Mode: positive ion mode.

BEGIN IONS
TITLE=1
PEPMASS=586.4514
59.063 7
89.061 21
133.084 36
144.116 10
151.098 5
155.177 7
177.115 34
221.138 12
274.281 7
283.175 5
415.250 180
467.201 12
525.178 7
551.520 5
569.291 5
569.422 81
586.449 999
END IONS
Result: Tentative composition C29H64NO10+. This scan alone may not settle the call. RT 1.3 min.

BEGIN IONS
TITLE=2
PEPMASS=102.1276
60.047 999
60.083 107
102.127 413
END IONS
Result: Tentative composition C6H16N+. RT 1.1 min.

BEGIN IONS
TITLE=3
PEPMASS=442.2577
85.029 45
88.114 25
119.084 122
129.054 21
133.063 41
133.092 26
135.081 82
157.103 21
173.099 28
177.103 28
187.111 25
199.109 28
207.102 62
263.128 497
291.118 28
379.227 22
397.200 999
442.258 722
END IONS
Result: Mass differences fit C2H7N to 397.200. Small ions: 135.081 C9H11O+, 119.084 C9H11+. RT 1.2 min.

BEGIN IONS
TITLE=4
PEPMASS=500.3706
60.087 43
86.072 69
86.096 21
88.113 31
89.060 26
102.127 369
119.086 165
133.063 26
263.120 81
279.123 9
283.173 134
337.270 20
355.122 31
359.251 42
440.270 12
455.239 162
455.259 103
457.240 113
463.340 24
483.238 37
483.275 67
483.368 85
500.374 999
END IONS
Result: Small ions: 119.086 C9H11+, 102.127 C6H16N+, 89.060 C4H9O2+, 86.096 C5H12N+. RT 1.2 min.

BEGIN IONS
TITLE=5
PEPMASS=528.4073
88.112 26
89.060 24 C4H9O2+
119.089 9
133.086 43 C6H13O3+
171.102 11
177.110 30
221.136 14
229.144 15 C12H21O4+
229.214 13
230.245 8
257.062 9
273.241 9 C16H33O3+
327.208 15
339.289 10
352.147 10
370.165 8
371.230 145
371.256 6
377.201 8
387.243 15
387.278 21
423.344 7
467.374 7
483.237 12
494.285 14
511.264 17
511.382 161 C26H55O9+
528.407 999 C26H58NO9+ (precursor)
END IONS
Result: [M+NH4]+ of C26H54O9; a weak lead is CCCCCCCCCCOCCOCCOCCOCCOCCOCCOCCOCCO or something close to it. This scan alone may not settle the call. (p = 0.51). RT 1.1 min.
Possible structures for C26H54O9 [M+NH4]+ (probability): CCCCCCCCCCOCCOCCOCCOCCOCCOCCOCCOCCO 0.51; other 0.49

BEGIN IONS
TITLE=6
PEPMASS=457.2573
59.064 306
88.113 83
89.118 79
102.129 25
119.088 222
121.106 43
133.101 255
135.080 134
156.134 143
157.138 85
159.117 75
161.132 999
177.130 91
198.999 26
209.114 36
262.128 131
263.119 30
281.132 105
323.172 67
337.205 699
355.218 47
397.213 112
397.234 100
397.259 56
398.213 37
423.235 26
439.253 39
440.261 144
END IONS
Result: Tentative composition C27H37O6+. This ion alone may not settle the call. RT 1.1 min.

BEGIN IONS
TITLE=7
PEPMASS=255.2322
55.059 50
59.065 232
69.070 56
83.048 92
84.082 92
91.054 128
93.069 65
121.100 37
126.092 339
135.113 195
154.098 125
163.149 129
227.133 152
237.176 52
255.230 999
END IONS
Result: Small ions: 69.070 C5H9+. RT 1.2 min.

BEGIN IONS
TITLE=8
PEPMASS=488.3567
74.099 51
119.085 129 C9H11+
121.063 30
133.067 84
133.084 27
135.082 53
159.115 34
165.092 37 C10H13O2+
177.110 29
177.126 27 C12H17O+
187.112 67 C13H15O+
193.124 23
231.102 70 C14H15O3+
233.116 24 C14H17O3+
249.111 134 C14H17O4+
277.212 48
291.157 28
295.120 21
309.171 60
359.204 202 C18H31O7+
379.222 25
415.214 339
425.226 62
471.245 24
471.273 115
471.330 510 C26H47O7+
486.790 43
488.358 999 C26H50NO7+ (precursor)
END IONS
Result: Likely CC(C)(C)CC(C)(C)c1ccc(OCCOCCOCCOCCOCCOCCO)cc1 (C26H46O7, [M+NH4]+). This scan alone may not settle the call. (p = 0.71). RT 1.2 min.
Possible structures for C26H46O7 [M+NH4]+ (probability): CC(C)(C)CC(C)(C)c1ccc(OCCOCCOCCOCCOCCOCCO)cc1 0.71; other 0.29

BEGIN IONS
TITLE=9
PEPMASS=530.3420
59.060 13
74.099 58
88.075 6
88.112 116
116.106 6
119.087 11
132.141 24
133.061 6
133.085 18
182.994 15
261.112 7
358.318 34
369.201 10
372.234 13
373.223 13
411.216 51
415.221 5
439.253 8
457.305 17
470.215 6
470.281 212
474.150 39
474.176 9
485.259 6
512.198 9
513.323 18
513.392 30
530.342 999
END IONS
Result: Tentative composition C29H49NNaO6+. This scan alone may not settle the call. RT 1.1 min.

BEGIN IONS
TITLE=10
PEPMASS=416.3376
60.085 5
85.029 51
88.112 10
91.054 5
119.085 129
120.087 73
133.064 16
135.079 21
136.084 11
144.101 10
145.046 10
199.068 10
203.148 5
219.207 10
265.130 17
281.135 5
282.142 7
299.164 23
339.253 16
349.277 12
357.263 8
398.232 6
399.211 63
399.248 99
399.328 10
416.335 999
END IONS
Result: Composition C23H46NO5+; not identified further. RT 1.2 min.

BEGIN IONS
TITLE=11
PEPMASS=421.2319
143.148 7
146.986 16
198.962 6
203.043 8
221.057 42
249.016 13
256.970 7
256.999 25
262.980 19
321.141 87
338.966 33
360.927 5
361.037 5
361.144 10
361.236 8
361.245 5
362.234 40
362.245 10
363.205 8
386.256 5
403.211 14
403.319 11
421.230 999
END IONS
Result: [M+Na]+ of C18H39O7P; probably Tri(butoxyethyl)phosphate, CCCCOCCOP(=O)(OCCOCCCC)OCCOCCCC or a near isomer. RT 1.2 min.

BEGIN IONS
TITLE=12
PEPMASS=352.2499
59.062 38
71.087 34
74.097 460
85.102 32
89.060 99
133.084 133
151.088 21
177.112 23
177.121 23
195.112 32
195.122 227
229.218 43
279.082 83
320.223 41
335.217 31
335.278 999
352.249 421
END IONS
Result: Tentative composition C20H34NO4+. This scan alone may not settle the call. Some main peaks are unassigned, so the spectrum may be mixed. RT 1.2 min.

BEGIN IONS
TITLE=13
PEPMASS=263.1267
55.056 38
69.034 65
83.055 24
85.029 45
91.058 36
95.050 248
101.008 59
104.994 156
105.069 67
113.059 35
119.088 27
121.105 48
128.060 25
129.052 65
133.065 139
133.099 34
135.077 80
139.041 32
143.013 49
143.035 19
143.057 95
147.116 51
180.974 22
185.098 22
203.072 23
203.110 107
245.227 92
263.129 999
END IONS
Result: Small ions: 147.116 C11H15+, 105.069 C8H9+, 85.029 C4H5O2+. RT 1.1 min.

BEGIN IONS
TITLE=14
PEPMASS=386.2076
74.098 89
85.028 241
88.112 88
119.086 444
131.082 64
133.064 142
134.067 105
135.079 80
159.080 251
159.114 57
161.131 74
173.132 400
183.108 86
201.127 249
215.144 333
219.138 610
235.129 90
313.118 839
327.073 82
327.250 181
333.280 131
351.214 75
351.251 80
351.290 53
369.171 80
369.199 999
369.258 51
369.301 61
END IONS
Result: Small ions: 173.132 C13H17+, 119.086 C9H11+, 88.112 C5H14N+, 85.028 C4H5O2+. RT 1.1 min.

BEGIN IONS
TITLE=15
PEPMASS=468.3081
86.098 6
88.118 14
89.061 13
104.109 42
119.087 7
133.087 26
166.060 6
177.113 13
184.072 182 C5H15NO4P+
283.172 58
285.244 16
346.252 9
395.115 7
409.229 9
409.252 21
410.320 9
450.299 63 C22H45NO6P+
451.150 7
451.170 14
451.178 12
451.246 36
451.349 11
451.379 14
468.305 999 C22H47NO7P+ (precursor)
END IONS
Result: Composition C22H47NO7P+; not identified further. Class: Glycerophospholipids. This scan alone may not settle the call. (p = 0.97). RT 1.2 min.

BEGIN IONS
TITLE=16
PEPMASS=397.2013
69.035 10
83.050 13
91.054 12 C7H7+
95.051 15
101.023 33 C4H5O3+
105.070 14 C8H9+
107.086 88 C8H11+
111.044 15 C6H7O2+
119.085 182 C9H11+
129.054 29 C6H9O3+
133.064 134 C9H9O+
133.100 25
135.079 256
142.076 8
145.100 27 C11H13+
149.095 42 C10H13O+
156.091 12
157.099 30
159.079 8
161.095 22 C11H13O+
171.115 31
173.094 19
175.110 8
199.109 58
207.100 266 C12H15O3+
217.121 31 C14H17O2+
263.126 279 C15H19O4+
397.199 999 C24H29O5+ (precursor)
END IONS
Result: Tentative composition C24H29O5+. (p = 0.58). RT 1.2 min.
Possible structures for C24H30O6 [M+H-H2O]+ (probability): Dimethyldibenzylidene sorbitol, Cc1ccc(C2OC3COC(c4ccc(C)c(C)c4)OC3C(C(O)CO)O2)cc1C 0.10; Cc1cc(C)cc(C2OC3COC(c4cc(C)cc(C)c4)OC3C(C(O)CO)O2)c1 0.03; other 0.87

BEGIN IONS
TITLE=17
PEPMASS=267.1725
55.062 25
57.072 23
67.054 28
80.974 86
98.984 999 H4O4P+
133.067 50
149.022 34
155.047 270 C4H12O4P+
163.119 22
164.954 130
166.066 44
182.958 23
183.090 86
211.108 290 C8H20O4P+
249.194 27
249.219 71
249.253 27
267.171 671 C12H28O4P+ (precursor)
END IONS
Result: [M+H]+ of C12H27O4P; best candidate, uncertain: Tributyl phosphate, CCCCOP(=O)(OCCCC)OCCCC. Class: Organic phosphoric acids and derivatives. This scan alone may not settle the call. (p = 0.66). RT 1.2 min.
Possible structures for C12H27O4P [M+H]+ (probability): Tributyl phosphate, CCCCOP(=O)(OCCCC)OCCCC 0.66; Triisobutyl phosphate, CC(C)COP(=O)(OCC(C)C)OCC(C)C 0.05; other 0.29

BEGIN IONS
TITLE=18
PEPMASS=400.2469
83.052 28
85.032 21
88.076 36
88.113 999
105.070 29
119.085 190 C9H11+
120.087 24
133.064 652 C9H9O+
142.076 23
143.084 25
144.095 42
145.102 40
151.075 27
157.101 121 C12H13+
159.117 298 C12H15+
169.101 108 C13H13+
187.110 705 C13H15O+
233.117 699 C14H17O3+
249.113 54
264.270 72
299.167 28
318.110 29
337.179 176
352.278 21
365.294 22
382.297 74
383.184 255
383.286 25
END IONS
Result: Tentative composition C22H35NNaO4+. This ion alone may not settle the call. (p = 0.67). RT 1.1 min.

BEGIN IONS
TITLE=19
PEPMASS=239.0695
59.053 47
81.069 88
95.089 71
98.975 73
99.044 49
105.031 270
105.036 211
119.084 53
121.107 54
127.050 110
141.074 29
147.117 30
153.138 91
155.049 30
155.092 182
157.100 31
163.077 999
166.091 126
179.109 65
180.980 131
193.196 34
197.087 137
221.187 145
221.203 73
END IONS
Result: Tentative composition C15H11O3+. The call may need more than this one scan. RT 1.1 min.

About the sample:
Sample origin: Mus musculus
Material: sciatic nerve
Treatment: high-fat diet
Time: 16 weeks of age
Strain: C57BL/6
Project: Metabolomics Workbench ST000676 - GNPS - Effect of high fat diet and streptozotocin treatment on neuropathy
